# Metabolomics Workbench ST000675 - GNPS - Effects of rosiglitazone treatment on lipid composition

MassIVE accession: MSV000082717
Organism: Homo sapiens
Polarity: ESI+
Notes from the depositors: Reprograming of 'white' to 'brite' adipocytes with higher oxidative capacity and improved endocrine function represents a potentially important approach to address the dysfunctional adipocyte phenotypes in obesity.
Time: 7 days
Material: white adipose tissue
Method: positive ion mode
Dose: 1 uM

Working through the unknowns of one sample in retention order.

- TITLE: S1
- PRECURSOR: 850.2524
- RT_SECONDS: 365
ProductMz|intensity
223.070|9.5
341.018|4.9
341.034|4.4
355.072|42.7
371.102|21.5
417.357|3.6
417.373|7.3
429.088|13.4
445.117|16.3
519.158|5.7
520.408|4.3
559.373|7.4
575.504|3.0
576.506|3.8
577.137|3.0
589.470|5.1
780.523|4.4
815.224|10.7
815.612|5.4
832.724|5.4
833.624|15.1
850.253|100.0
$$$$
Likely siloxane background ion. A better scan would help confirm this.

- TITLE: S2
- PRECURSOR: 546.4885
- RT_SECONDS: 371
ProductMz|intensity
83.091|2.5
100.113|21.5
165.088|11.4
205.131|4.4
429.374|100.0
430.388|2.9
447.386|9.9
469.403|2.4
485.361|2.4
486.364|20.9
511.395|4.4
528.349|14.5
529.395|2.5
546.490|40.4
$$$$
Formula candidates: C35H64NO3+ (45% of fragment height). The first would be C35H63NO3 as [M+H]+. Assuming C35H64NO3+: assigned ions: 429.374 C29H49O2+, 100.113 C6H14N+. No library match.

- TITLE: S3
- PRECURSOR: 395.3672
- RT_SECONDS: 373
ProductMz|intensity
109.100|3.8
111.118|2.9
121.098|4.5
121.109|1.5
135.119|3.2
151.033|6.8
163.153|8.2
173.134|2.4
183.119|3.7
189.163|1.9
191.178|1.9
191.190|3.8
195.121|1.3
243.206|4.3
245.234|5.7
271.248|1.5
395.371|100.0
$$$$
Low-mass fragments fit 173.134 C13H17+, 111.118 C8H15+. No formula scored well. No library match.
